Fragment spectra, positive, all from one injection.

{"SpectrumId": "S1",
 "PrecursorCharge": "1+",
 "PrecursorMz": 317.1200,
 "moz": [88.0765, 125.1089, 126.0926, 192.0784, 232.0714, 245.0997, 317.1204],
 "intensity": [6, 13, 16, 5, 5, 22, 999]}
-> Ion formula probably C12H22NaO8+. This scan alone may not settle the call. Observed at 2.3 min.

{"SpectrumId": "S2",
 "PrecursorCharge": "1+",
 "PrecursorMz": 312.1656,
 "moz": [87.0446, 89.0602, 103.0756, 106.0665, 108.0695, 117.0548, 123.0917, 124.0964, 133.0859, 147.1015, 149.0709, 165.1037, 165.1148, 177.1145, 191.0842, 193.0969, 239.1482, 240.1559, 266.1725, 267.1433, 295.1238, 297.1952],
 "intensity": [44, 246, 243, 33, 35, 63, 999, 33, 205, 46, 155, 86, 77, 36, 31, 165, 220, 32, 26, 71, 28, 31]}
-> Ion formula probably C12H26NO8+. Another ion of the same compound would help confirm this. Some main peaks are unassigned, so the spectrum may be mixed. Observed at 2.3 min.

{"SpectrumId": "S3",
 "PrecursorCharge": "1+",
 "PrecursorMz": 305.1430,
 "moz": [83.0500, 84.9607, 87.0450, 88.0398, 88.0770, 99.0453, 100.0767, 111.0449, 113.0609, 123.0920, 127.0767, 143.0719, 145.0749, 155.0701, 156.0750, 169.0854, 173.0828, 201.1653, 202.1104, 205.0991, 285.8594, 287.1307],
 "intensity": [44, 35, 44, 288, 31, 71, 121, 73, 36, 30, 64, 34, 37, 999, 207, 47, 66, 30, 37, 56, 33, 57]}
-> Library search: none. No confident formula. Low-mass fragments fit 111.0449 C6H7O2+, 88.0398 C3H6NO2+. Observed at 2.3 min.

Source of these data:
Organism or sample type: Homo sapiens
Acquired on: Q Exactive
Preparation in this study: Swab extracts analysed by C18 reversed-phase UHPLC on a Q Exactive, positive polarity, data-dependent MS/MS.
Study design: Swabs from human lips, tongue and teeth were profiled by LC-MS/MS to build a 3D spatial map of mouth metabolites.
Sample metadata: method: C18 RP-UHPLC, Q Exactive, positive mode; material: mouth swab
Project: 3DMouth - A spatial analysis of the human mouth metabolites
Keywords: Human, Swab, Mouth, Teeth
Repository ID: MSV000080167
